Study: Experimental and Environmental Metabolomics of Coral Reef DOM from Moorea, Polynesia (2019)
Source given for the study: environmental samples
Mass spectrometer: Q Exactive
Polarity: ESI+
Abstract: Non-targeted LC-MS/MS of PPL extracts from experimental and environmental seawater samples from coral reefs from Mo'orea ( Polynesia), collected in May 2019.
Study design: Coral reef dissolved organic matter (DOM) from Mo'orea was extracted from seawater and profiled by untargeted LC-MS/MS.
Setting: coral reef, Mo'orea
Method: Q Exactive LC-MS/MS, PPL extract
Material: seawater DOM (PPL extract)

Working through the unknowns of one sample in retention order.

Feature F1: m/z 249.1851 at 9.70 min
strong (>30%): 145.101 [C11H13+] 161.096 [C11H13O+] 173.133 [C13H17+] 191.143 [C13H19O+] 231.175 [C16H23O+]
medium (5-30%): 107.086 [C8H11+] 109.065 [C7H9O+] 119.086 [C9H11+] 121.101 123.080 131.086 [C10H11+] 133.101 [C10H13+] 137.096 [C9H13O+] 147.117 [C11H15+] 149.096 [C10H13O+] 149.133 [C11H17+] 163.112 [C11H15O+] 171.117 [C13H15+] 175.112 [C12H15O+] 189.128 [C13H17O+] 189.164 [C14H21+] 249.185 [precursor]
Call: The ion is C16H25O2+. A better scan would help confirm this.

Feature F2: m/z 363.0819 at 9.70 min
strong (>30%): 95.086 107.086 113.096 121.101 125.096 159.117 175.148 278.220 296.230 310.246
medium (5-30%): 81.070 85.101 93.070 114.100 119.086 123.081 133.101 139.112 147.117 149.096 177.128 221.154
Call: By mass alone: 159.117 C12H15+, 149.096 C10H13O+, 147.117 C11H15+, 139.112 C9H15O+, 133.101 C10H13+, 125.096 C8H13O+, 119.086 C9H11+, 113.096 C7H13O+, 107.086 C8H11+, 95.086 C7H11+, 93.070 C7H9+, 85.101 C6H13+, 81.070 C6H9+.

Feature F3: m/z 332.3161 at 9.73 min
strong (>30%): 284.295 [C18H38NO+] 332.318 [precursor]
medium (5-30%): 88.076 [C4H10NO+] 93.070 [C7H9+] 95.086 [C7H11+] 107.086 [C8H11+] 109.101 [C8H13+] 118.086 [C5H12NO2+] 121.101 122.081 [C4H12NO3+] 135.117 [C10H15+] 143.107 [C8H15O2+] 191.179
weak (<5%): 85.101 [C6H13+] 86.060 [C4H8NO+] 97.065 [C6H9O+] 111.080 [C7H11O+] 119.086 [C9H11+] 125.096 [C8H13O+] 149.133 [C11H17+] 153.127 [C10H17O+] 154.123 [C9H16NO+]
Call: Best ion formula, uncertain: C19H42NO3+. A better scan would help confirm this.

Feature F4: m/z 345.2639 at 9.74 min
strong (>30%): 81.070 [C6H9+] 85.101 [C6H13+] 93.070 [C7H9+] 95.086 [C7H11+] 105.070 [C8H9+] 107.086 [C8H11+] 109.101 [C8H13+] 113.096 [C7H13O+] 119.086 [C9H11+] 121.101 125.096 [C8H13O+] 133.101 [C10H13+] 139.112 [C9H15O+] 147.117 [C11H15+] 149.096 [C10H13O+] 159.117 [C12H15+] 277.217 [C18H29O2+] 295.227 [C18H31O3+] 309.243 [C19H33O3+]
medium (5-30%): 145.101 [C11H13+] 165.127 [C11H17O+] 185.117 [C10H17O3+]
Call: Tentatively the lipid FA 18:1;O3 methyl ester (C19H36O5, [M+H]+).

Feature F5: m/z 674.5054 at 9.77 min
strong (>30%): 117.091 [C6H13O2+] 175.133 [C9H19O3+]
medium (5-30%): 99.081 [C6H11O+] 101.096 [C6H13O+] 115.075 [C6H11O2+] 233.175 [C12H25O4+] 291.217 [C15H31O5+]
weak (<5%): 81.070 87.044 97.065 [C6H9O+] 157.122 [C9H17O2+] 159.138 258.279
Call: [M+NH4]+ of C33H68O12, probably PPG (11), CC(O)COC(C)COC(C)COC(C)COC(C)COC(C)COC(C)COC(C)COC(C)COC(C)COC(C)CO. Likely class: Organooxygen compounds.
Candidates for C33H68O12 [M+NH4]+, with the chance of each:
PPG (11), CC(O)COC(C)COC(C)COC(C)COC(C)COC(C)COC(C)COC(C)COC(C)COC(C)COC(C)CO 71%
other 29%

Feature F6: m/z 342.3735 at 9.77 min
strong (>30%): 342.373 [precursor]
medium (5-30%): 83.086 [C6H11+] 97.101 [C7H13+] 186.222 [C12H28N+]
weak (<5%): 81.070 [C6H9+] 85.029 85.065 [C5H9O+] 95.086 [C7H11+] 107.086 109.065 109.101 [C8H13+] 119.086 121.101 133.101 135.117 147.117 157.101 159.117 173.133 177.128 203.107 307.145
Call: The ion is C22H48NO+. A better scan would help confirm this.
Candidates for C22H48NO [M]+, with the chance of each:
CCCCCCCCCC[N+](C)(C)CCCCCCCCCCO (in silico) 12%
decyl-(2-hydroxydecyl)-dimethylazanium, CCCCCCCCCC[N+](C)(C)CC(O)CCCCCCCC 7%
other 81%

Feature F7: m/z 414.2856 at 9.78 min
strong (>30%): 95.049 [C6H7O+] 97.065 [C6H9O+] 139.075 [C8H11O2+] 167.107 [C10H15O2+]
medium (5-30%): 83.049 [C5H7O+] 93.070 [C7H9+] 95.086 [C7H11+] 99.044 [C5H7O2+] 107.086 [C8H11+] 109.065 [C7H9O+] 109.101 [C8H13+] 119.086 [C9H11+] 121.101 135.081 [C9H11O+] 139.111 [C9H15O+] 149.096 [C10H13O+] 151.076 [C9H11O2+] 153.091 [C9H13O2+] 173.117 [C9H17O3+] 189.112 [C9H17O4+] 207.138 [C13H19O2+] 225.148 [C13H21O3+]
Call: C22H40NO6+; most likely C22H36O6 as [M+NH4]+. No structure assigned.

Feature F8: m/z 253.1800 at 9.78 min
strong (>30%): 95.086 [C7H11+] 101.042 107.086 [C8H11+] 109.101 [C8H13+] 119.086 [C9H11+] 121.101 133.101 [C10H13+] 135.117 [C10H15+] 147.117 [C11H15+] 149.133 [C11H17+] 203.180
medium (5-30%): 81.070 [C6H9+] 93.070 [C7H9+] 105.070 [C8H9+] 123.117 [C9H15+] 137.132 [C10H17+] 161.133 [C12H17+] 163.148 [C12H19+] 175.148 [C13H19+] 177.164 [C13H21+] 191.179 [C14H23+] 204.187
Call: The ion is C15H25O3+.

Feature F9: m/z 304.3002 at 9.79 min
strong (>30%): 91.054 [C7H7+] 304.300 [precursor]
medium (5-30%): 212.237 [C14H30N+]
Call: Benzododecinium, CCCCCCCCCCCC[N+](C)(C)Cc1ccccc1 or a close isomer (C21H38N, [M]+). Likely class: Benzene and substituted derivatives.
Candidates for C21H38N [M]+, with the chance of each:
Benzododecinium, CCCCCCCCCCCC[N+](C)(C)Cc1ccccc1 97%
other 3%

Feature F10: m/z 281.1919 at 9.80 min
strong (>30%): 133.101 [C10H13+]
medium (5-30%): 121.101 135.117 [C10H15+] 145.101 [C11H13+] 159.117 [C12H15+] 191.179 201.164 [C15H21+] 219.175
weak (<5%): 81.070 [C6H9+] 83.086 93.070 95.086 103.056 105.070 107.086 109.101 134.104 147.117 161.133 173.133 179.143 [C12H19O+] 191.083
Call: Best ion formula, uncertain: C20H25O+.

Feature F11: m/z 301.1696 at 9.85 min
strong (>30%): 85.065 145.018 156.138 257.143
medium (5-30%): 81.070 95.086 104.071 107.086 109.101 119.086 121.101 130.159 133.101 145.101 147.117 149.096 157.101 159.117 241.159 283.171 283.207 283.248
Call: Formula candidates: C13H25N4O2S+ 0.35. By mass alone: 159.117 C12H15+, 156.138 C9H18NO+, 149.096 C10H13O+, 147.117 C11H15+, 145.101 C11H13+, 133.101 C10H13+, 130.159 C8H20N+, 119.086 C9H11+, 109.101 C8H13+, 107.086 C8H11+, 104.071 C4H10NO2+, 95.086 C7H11+, 85.065 C5H9O+, 81.070 C6H9+.

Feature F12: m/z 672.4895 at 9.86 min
strong (>30%): 115.075 [C6H11O2+]
medium (5-30%): 87.044 [C4H7O2+] 97.065 [C6H9O+] 117.091 [C6H13O2+] 175.133 [C9H19O3+]
weak (<5%): 75.044 87.081 99.080 [C6H11O+] 101.096 157.122 173.117 233.175
Call: C33H70NO12+; most likely C33H66O12 as [M+NH4]+. No structure assigned.
Candidates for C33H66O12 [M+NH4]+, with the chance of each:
CC(O)COC(C)COC(C)COC(C)COC(C)COC(C)COC(C)COC(C)COC(C)COC(C)COCC1CO1 (in silico) 13%
other 87%

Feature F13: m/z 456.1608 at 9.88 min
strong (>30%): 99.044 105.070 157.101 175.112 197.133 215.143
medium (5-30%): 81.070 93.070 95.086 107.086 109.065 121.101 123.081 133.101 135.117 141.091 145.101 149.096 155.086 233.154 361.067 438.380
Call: Formula candidates: C28H23FNO4+ 0.17; C31H22NO3+ 0.13. By mass alone: 157.101 C12H13+, 155.086 C12H11+, 149.096 C10H13O+, 145.101 C11H13+, 141.091 C8H13O2+, 135.117 C10H15+, 133.101 C10H13+, 109.065 C7H9O+, 107.086 C8H11+, 105.070 C8H9+, 99.044 C5H7O2+, 95.086 C7H11+, 93.070 C7H9+, 81.070 C6H9+.

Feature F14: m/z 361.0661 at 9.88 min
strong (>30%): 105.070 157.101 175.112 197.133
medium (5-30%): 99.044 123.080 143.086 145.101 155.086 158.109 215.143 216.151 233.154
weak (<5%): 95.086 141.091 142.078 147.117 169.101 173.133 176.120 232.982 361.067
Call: Formula candidates: C16H18BrN4O+ 0.40; C19H18ClO3S+ 0.09. By mass alone: 157.101 C12H13+, 155.086 C12H11+, 145.101 C11H13+, 143.086 C11H11+, 105.070 C8H9+, 99.044 C5H7O2+.

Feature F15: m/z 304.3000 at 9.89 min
strong (>30%): 91.054 [C7H7+] 304.300 [precursor]
medium (5-30%): 212.237 [C14H30N+]
Call: Benzododecinium, CCCCCCCCCCCC[N+](C)(C)Cc1ccccc1 or a close isomer (C21H38N, [M]+). Likely class: Benzene and substituted derivatives.
Candidates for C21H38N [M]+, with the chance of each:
Benzododecinium, CCCCCCCCCCCC[N+](C)(C)Cc1ccccc1 97%
other 3%
